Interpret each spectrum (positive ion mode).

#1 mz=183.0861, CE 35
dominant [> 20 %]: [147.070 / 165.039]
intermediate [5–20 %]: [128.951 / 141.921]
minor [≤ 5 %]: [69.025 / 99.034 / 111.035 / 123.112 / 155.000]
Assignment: Tentative composition C6H15O6+. Some main peaks are unassigned, so the spectrum may be mixed. RT 4787 s.

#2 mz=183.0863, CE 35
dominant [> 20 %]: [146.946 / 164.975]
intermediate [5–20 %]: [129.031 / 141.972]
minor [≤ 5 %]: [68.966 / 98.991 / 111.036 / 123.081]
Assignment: Reads as inorganic or metal-containing ion. This scan alone may not settle the call. RT 4870 s.

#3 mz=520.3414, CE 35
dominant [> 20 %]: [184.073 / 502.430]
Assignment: Tentative composition C26H51NO7P+. This scan alone may not settle the call. RT 4875 s.
Peak formulas, by exact mass: m/z 184.073 C5H15NO4P+

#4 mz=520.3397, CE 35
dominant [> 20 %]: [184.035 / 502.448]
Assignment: Tentative composition C26H51NO7P+. This scan alone may not settle the call. RT 4907 s.

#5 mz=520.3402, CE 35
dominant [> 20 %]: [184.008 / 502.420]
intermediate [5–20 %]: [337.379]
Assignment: Tentative composition C26H51NO7P+. This scan alone may not settle the call. Some main peaks are unassigned, so the spectrum may be mixed. RT 4986 s.

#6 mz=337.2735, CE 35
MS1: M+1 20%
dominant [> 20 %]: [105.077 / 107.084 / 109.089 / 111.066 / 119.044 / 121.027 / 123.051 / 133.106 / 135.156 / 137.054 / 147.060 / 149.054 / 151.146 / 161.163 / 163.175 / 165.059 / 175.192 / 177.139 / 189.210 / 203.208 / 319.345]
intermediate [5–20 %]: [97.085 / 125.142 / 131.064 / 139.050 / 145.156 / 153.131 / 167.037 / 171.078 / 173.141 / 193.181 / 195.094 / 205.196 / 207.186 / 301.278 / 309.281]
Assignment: Fragments with one fitting formula: 111.066 C4H7N4+. RT 5016 s.

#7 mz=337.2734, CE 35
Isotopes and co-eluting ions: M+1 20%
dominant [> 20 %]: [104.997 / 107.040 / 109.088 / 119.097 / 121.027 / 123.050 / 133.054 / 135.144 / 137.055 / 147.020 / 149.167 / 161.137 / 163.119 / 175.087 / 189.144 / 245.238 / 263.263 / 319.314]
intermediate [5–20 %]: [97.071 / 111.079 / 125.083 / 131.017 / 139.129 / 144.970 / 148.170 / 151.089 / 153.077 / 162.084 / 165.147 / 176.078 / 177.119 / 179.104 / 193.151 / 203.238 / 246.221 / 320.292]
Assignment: Tentative composition C21H37O3+. This scan alone may not settle the call. Some main peaks are unassigned, so the spectrum may be mixed. RT 5050 s.

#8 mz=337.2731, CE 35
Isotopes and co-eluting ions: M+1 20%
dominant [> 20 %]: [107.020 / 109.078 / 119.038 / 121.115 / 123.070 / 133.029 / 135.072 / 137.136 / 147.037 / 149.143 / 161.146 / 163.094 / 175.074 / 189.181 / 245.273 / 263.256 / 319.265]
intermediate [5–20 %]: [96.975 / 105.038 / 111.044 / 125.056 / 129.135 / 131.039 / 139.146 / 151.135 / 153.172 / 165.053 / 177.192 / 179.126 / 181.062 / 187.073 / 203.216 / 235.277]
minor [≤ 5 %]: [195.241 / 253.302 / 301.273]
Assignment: Tentative composition C21H37O3+. Another ion of the same compound would help confirm this. Some main peaks are unassigned, so the spectrum may be mixed. RT 5140 s.

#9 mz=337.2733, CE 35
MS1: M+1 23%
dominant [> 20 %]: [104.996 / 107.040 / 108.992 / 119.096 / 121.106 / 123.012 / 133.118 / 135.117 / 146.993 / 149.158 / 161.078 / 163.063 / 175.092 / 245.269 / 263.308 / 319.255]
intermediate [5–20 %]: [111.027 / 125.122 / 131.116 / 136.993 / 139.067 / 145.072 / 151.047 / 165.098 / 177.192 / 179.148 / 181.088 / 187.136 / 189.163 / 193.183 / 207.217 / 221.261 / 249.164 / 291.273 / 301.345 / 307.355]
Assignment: Tentative composition C21H37O3+. Some main peaks are unassigned, so the spectrum may be mixed. RT 5163 s.

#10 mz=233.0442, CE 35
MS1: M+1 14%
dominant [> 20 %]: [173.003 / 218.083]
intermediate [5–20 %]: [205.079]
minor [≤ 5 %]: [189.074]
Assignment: Reads as inorganic or metal-containing ion. This scan alone may not settle the call. RT 5175 s.

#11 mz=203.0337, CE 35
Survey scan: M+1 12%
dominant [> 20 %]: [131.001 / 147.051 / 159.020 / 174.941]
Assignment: Reads as inorganic or metal-containing ion. This scan alone may not settle the call. RT 5205 s.

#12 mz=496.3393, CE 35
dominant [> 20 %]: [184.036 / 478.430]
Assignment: Tentative composition C24H51NO7P+. This scan alone may not settle the call. Some main peaks are unassigned, so the spectrum may be mixed. RT 5357 s.

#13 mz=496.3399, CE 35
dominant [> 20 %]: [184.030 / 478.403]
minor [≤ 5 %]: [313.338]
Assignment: Tentative composition C24H51NO7P+. This scan alone may not settle the call. Some main peaks are unassigned, so the spectrum may be mixed. RT 5388 s.

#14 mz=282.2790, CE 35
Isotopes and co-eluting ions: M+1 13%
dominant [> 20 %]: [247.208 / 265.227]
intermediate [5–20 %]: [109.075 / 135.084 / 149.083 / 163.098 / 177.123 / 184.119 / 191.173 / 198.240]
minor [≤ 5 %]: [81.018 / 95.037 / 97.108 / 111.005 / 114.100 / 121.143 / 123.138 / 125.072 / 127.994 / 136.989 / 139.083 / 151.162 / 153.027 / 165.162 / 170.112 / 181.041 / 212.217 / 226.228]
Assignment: Tentative composition C18H36NO+. This scan alone may not settle the call. Some main peaks are unassigned, so the spectrum may be mixed. RT 5458 s.

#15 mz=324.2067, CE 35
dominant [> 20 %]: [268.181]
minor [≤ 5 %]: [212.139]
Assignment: Tentative composition C20H26N3O+. RT 5492 s.
Peak formulas, by exact mass: m/z 268.181 C17H22N3+ loss of C3H4O

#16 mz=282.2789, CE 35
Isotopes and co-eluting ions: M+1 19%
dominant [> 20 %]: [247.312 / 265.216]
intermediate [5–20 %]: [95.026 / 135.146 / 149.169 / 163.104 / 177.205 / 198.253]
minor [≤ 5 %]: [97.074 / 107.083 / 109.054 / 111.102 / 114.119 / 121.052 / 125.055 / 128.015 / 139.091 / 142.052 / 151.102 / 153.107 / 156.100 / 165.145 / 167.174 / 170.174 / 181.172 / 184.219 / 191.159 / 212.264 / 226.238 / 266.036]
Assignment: Tentative composition C18H36NO+. Some main peaks are unassigned, so the spectrum may be mixed. RT 5506 s.

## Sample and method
Listed for the study as a whole: Petroselinum crispum, blank sample
Instrument: LTQ-FT (Thermo Fisher Scientific)
Sample: cultivar: Paramount; treatment: cultivation shelf grown, 15N labeled; tissue: root; organism: Petroselinum crispum
Data set: LC-MS analysis of parsley
